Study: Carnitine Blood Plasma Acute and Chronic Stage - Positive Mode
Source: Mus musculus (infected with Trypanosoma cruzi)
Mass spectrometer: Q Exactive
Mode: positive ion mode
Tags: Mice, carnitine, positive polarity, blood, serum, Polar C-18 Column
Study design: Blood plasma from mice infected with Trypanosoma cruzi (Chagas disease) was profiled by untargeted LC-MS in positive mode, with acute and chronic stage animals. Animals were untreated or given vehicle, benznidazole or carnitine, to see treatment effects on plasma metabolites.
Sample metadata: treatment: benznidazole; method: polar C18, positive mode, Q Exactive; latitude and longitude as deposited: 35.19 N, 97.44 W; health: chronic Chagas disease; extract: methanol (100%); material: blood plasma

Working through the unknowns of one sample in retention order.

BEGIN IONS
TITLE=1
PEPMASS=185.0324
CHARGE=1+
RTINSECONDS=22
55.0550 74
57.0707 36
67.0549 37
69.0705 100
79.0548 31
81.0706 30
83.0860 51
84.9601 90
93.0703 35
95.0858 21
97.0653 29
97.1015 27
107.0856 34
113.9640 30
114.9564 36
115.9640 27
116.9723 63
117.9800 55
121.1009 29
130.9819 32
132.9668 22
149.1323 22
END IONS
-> Ion formula C5H10KN2O3+; adduct and structure open. This ion alone may not settle the call. Some main peaks are unassigned, so the spectrum may be mixed.

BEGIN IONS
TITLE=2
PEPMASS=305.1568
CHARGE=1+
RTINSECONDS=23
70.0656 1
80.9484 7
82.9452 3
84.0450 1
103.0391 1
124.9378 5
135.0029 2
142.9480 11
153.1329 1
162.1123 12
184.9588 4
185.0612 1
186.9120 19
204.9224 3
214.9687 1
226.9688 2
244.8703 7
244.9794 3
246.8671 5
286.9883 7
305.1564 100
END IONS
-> Best ion formula, uncertain: C12H26NaO7+. This ion alone may not settle the call.

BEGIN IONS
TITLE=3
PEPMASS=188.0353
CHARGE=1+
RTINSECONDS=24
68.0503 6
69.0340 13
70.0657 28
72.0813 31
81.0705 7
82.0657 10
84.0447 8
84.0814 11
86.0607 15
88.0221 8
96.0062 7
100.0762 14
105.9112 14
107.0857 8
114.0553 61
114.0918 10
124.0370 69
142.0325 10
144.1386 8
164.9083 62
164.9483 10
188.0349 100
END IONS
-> [M+Na]+ of C5H11NO3S, probably Methionine sulfoxide, C[S+]([O-])CCC(N)C(=O)O. Likely class: Carboxylic acids and derivatives. (p = 0.81).
Peaks: 68.0503 = C4H6N+; 69.0340 = C4H5O+; 70.0657 = C4H8N+; 72.0813 = C4H10N+; 82.0657 = C5H8N+; 84.0447 = C4H6NO+; 84.0814 = C5H10N+; 86.0607 = C4H8NO+; 88.0221 = C3H6NS+; 96.0062 = C2H3NNaO2+ (loss of C3H8OS); 100.0762 = C5H10NO+ (loss of HNaO2S); 114.0553 = C5H8NO2+ (loss of H3NaOS); 124.0370 = C4H7NNaO2+ (loss of CH4OS); 188.0349 = precursor
Structure candidates for C5H11NO3S [M+Na]+, most likely first: Methionine sulfoxide, C[S+]([O-])CCC(N)C(=O)O: 0.81; something else: 0.19

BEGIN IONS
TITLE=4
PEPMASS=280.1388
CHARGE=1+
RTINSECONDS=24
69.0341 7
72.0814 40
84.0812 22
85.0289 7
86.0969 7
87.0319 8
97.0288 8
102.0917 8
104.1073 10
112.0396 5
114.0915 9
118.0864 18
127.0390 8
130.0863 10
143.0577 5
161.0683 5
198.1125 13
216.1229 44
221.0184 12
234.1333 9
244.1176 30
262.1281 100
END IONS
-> Ion C11H22NO7+, likely [M+H]+ of C11H21NO7; structure open. Likely class: Carboxylic acids and derivatives. (p = 0.98).
Peaks: 69.0341 = C4H5O+; 72.0814 = C4H10N+; 84.0812 = C5H10N+; 85.0289 = C4H5O2+; 86.0969 = C5H12N+; 97.0288 = C5H5O2+; 102.0917 = C5H12NO+; 104.1073 = C5H14NO+; 112.0396 = C5H6NO2+; 114.0915 = C6H12NO+; 118.0864 = C5H12NO2+; 127.0390 = C6H7O3+; 130.0863 = C6H12NO2+; 198.1125 = C10H16NO3+ (loss of CH6O4); 216.1229 = C10H18NO4+ (loss of CH2O2 + H2O); 234.1333 = C10H20NO5+ (loss of CH2O2); 244.1176 = C11H18NO5+ (loss of 2 H2O)
Structure candidates for C11H21NO7 [M+H]+, most likely first: CC(C)C(NCC(=O)C(O)C(O)C(O)CO)C(=O)O: 0.12; N-(1-Deoxy-1-fructosyl)valine, CC(C)C(NCC1(O)OC(CO)C(O)C1O)C(=O)O: 0.08; N-(1-deoxy-fructopyranos-1-yl)-valine betaine, CC(C)C(NCC1(O)OCC(O)C(O)C1O)C(=O)O: 0.06; CC(C)C(NC(C=O)C(O)C(O)C(O)CO)C(=O)O: 0.05; something else: 0.69

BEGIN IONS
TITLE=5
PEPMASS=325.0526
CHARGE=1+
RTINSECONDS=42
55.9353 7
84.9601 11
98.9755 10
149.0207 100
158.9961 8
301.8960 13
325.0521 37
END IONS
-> Ion C12H14NaO9+, likely [M+Na]+ of C12H14O9; structure open. This scan alone may not settle the call. (p = 0.86).
Peaks: 149.0207 = C6H6NaO3+; 325.0521 = precursor

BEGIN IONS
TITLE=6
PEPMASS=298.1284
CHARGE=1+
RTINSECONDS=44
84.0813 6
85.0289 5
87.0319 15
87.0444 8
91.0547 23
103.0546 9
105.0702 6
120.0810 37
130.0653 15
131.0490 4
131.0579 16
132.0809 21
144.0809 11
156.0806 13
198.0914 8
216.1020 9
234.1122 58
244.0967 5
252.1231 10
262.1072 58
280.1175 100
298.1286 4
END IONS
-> Ion C14H20NO6+, likely [M+H]+ of C14H19NO6; structure open. Likely class: Carboxylic acids and derivatives. (p = 0.97).
Peaks: 84.0813 = C5H10N+; 85.0289 = C4H5O2+; 87.0444 = C4H7O2+; 91.0547 = C7H7+; 103.0546 = C8H7+; 105.0702 = C8H9+; 120.0810 = C8H10N+; 130.0653 = C9H8N+; 131.0490 = C9H7O+; 132.0809 = C9H10N+; 144.0809 = C10H10N+; 156.0806 = C11H10N+; 198.0914 = C13H12NO+; 216.1020 = C13H14NO2+ (loss of CH6O4); 234.1122 = C13H16NO3+ (loss of CH2O2 + H2O); 244.0967 = C14H14NO3+ (loss of 3 H2O); 252.1231 = C13H18NO4+ (loss of CH2O2); 262.1072 = C14H16NO4+ (loss of 2 H2O); 298.1286 = precursor
Structure candidates for C14H19NO6 [M+H]+, most likely first: O=C(O)C(Cc1ccccc1)NCC1(O)OCC(O)C1O: 0.24; O=C(O)C(Cc1ccccc1)NCC(=O)C(O)C(O)CO: 0.19; something else: 0.57

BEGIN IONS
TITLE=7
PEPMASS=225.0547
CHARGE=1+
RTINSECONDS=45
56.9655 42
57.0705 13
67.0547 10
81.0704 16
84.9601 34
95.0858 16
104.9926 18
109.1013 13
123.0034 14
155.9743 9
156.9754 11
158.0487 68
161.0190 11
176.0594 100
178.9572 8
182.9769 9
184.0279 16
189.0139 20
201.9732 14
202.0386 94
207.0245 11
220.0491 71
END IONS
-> By mass alone: 81.0704 C6H9+, 67.0547 C5H7+, 57.0705 C4H9+. Formula: undetermined. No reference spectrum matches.

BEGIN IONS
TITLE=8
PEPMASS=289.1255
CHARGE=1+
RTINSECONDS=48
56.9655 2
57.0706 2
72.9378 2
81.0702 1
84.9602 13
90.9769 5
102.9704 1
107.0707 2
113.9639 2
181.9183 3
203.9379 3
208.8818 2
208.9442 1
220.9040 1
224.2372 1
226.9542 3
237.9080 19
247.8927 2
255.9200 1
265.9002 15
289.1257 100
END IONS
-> Reads as inorganic or metal-containing ion. (p = 0.80)

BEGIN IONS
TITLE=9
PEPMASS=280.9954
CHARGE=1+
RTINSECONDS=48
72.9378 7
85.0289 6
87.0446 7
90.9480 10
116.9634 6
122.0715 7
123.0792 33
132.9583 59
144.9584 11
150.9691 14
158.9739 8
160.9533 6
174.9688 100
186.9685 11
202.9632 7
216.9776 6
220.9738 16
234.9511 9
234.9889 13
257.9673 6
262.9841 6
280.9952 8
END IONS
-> Reads as inorganic or metal-containing ion. (p = 0.80)

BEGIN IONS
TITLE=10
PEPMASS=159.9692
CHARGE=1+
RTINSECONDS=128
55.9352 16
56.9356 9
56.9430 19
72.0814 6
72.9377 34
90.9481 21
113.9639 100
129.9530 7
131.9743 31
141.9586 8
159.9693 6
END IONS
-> Reads as inorganic or metal-containing ion. (p = 0.80)

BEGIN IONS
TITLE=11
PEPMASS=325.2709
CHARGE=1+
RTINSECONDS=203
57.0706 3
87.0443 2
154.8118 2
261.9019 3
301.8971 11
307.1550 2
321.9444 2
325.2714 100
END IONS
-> By mass alone: 87.0443 C4H7O2+, 57.0706 C4H9+. Formula: undetermined. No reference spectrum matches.

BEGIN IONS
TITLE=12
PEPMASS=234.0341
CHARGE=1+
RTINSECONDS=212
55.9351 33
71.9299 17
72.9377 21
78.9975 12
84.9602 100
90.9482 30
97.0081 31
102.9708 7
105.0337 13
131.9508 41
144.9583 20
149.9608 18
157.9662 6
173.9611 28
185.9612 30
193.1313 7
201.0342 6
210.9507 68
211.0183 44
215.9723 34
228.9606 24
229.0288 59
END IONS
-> Reads as inorganic or metal-containing ion. (p = 0.65)

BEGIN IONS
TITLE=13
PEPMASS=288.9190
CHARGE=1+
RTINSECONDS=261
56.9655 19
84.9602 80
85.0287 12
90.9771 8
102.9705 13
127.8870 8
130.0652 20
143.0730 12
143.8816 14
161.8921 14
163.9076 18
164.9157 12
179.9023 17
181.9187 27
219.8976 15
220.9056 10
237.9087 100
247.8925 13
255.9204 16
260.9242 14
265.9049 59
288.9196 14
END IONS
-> Reads as inorganic or metal-containing ion. (p = 0.80)

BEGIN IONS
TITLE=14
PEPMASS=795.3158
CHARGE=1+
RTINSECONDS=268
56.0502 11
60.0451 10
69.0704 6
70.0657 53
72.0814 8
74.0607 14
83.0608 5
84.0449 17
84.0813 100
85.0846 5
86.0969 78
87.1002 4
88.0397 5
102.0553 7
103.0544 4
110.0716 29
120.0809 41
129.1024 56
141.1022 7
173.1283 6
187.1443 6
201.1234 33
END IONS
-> By mass alone: 129.1024 C6H13N2O+, 120.0809 C8H10N+, 110.0716 C5H8N3+, 102.0553 C4H8NO2+, 86.0969 C5H12N+, 84.0813 C5H10N+, 84.0449 C4H6NO+, 83.0608 C4H7N2+, 74.0607 C3H8NO+, 72.0814 C4H10N+, 70.0657 C4H8N+, 69.0704 C5H9+, 60.0451 C2H6NO+, 56.0502 C3H6N+. Often a marker: 120.0809 (phenylalanine immonium), 110.0716 (histidine immonium), 86.0969 (leucine or isoleucine immonium); isomers are possible. Formula: undetermined. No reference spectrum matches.

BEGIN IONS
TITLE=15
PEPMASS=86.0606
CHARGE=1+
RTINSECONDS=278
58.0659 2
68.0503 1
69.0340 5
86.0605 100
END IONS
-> Ion C4H8NO+, likely [M+H]+ of C4H7NO; structure open. (p = 0.81).
Peaks: 58.0659 = C3H8N+ (loss of CO); 68.0503 = C4H6N+ (loss of H2O); 69.0340 = C4H5O+ (loss of NH3); 86.0605 = precursor
Structure candidates for C4H7NO [M+H]+, most likely first: Methacrylamide, C=C(C)C(N)=O: 0.11; 3-aminobut-3-en-2-one, C=C(N)C(C)=O: 0.03; something else: 0.86

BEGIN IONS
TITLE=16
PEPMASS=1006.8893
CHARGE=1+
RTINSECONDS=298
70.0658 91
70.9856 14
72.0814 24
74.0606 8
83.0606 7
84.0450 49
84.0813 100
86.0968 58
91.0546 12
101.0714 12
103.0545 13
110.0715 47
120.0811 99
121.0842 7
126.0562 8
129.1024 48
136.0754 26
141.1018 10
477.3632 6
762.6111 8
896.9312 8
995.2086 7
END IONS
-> By mass alone: 129.1024 C6H13N2O+, 120.0811 C8H10N+, 110.0715 C5H8N3+, 103.0545 C8H7+, 101.0714 C4H9N2O+, 91.0546 C7H7+, 86.0968 C5H12N+, 84.0813 C5H10N+, 84.0450 C4H6NO+, 83.0606 C4H7N2+, 74.0606 C3H8NO+, 72.0814 C4H10N+, 70.0658 C4H8N+. Often a marker: 120.0811 (phenylalanine immonium), 110.0715 (histidine immonium), 86.0968 (leucine or isoleucine immonium); isomers are possible. Formula: undetermined. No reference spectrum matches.

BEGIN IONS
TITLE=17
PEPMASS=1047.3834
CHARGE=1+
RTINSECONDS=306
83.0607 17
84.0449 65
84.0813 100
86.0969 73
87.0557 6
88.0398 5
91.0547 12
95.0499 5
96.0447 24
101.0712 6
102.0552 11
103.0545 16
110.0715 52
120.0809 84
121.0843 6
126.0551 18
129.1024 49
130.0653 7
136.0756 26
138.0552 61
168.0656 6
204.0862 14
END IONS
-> By mass alone: 138.0552 C7H8NO2+, 130.0653 C9H8N+, 129.1024 C6H13N2O+, 126.0551 C6H8NO2+, 120.0809 C8H10N+, 110.0715 C5H8N3+, 103.0545 C8H7+, 102.0552 C4H8NO2+, 101.0712 C4H9N2O+, 96.0447 C5H6NO+, 95.0499 C6H7O+, 91.0547 C7H7+, 88.0398 C3H6NO2+, 87.0557 C3H7N2O+, 86.0969 C5H12N+, 84.0813 C5H10N+, 84.0449 C4H6NO+, 83.0607 C4H7N2+. Often a marker: 120.0809 (phenylalanine immonium), 110.0715 (histidine immonium), 86.0969 (leucine or isoleucine immonium); isomers are possible. Formula: undetermined. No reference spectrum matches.

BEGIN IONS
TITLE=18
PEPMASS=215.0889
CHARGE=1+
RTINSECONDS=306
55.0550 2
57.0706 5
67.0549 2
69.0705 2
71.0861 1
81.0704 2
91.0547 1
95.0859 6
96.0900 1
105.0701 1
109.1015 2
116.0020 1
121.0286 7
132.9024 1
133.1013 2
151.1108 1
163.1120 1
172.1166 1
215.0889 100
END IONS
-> By mass alone: 105.0701 C8H9+, 91.0547 C7H7+, 71.0861 C5H11+, 69.0705 C5H9+, 57.0706 C4H9+, 55.0550 C4H7+. Candidate ion formulas, none certain: C8H16NaO5+ (68% of fragment height). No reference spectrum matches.

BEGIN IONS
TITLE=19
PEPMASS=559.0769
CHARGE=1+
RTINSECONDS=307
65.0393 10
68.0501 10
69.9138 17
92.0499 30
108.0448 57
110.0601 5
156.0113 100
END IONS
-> By mass alone: 108.0448 C6H6NO+, 92.0499 C6H6N+, 68.0501 C4H6N+, 65.0393 C5H5+. Formula: undetermined. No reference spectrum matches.

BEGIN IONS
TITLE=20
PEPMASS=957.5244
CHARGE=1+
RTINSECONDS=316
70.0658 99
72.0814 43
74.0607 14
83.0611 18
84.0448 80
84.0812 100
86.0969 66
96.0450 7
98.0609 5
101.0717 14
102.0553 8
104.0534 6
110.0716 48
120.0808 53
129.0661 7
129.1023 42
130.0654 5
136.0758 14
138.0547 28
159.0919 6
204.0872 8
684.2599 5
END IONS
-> By mass alone: 159.0919 C10H11N2+, 136.0758 C8H10NO+, 130.0654 C9H8N+, 129.0661 C5H9N2O2+, 120.0808 C8H10N+, 110.0716 C5H8N3+, 102.0553 C4H8NO2+, 101.0717 C4H9N2O+, 98.0609 C5H8NO+, 96.0450 C5H6NO+, 86.0969 C5H12N+, 84.0812 C5H10N+, 84.0448 C4H6NO+, 83.0611 C4H7N2+, 74.0607 C3H8NO+, 72.0814 C4H10N+, 70.0658 C4H8N+. Often a marker: 120.0808 (phenylalanine immonium), 110.0716 (histidine immonium), 86.0969 (leucine or isoleucine immonium); isomers are possible. Formula: undetermined. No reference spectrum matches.

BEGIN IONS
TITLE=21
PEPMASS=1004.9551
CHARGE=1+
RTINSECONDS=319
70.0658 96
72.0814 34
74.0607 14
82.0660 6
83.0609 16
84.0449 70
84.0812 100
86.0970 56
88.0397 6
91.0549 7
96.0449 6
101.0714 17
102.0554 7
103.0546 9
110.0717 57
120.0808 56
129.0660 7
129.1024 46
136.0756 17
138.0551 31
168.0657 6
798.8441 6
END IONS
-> By mass alone: 138.0551 C7H8NO2+, 129.1024 C6H13N2O+, 129.0660 C5H9N2O2+, 120.0808 C8H10N+, 110.0717 C5H8N3+, 103.0546 C8H7+, 102.0554 C4H8NO2+, 101.0714 C4H9N2O+, 96.0449 C5H6NO+, 91.0549 C7H7+, 88.0397 C3H6NO2+, 86.0970 C5H12N+, 84.0812 C5H10N+, 84.0449 C4H6NO+, 83.0609 C4H7N2+, 82.0660 C5H8N+, 74.0607 C3H8NO+, 72.0814 C4H10N+, 70.0658 C4H8N+. Often a marker: 120.0808 (phenylalanine immonium), 110.0717 (histidine immonium), 86.0970 (leucine or isoleucine immonium); isomers are possible. Formula: undetermined. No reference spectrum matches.

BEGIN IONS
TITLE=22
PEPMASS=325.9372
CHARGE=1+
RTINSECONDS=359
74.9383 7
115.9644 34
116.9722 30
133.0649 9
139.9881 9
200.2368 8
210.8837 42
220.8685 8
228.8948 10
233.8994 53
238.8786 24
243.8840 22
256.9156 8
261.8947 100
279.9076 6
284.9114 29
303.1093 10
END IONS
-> Reads as inorganic or metal-containing ion. (p = 0.80)
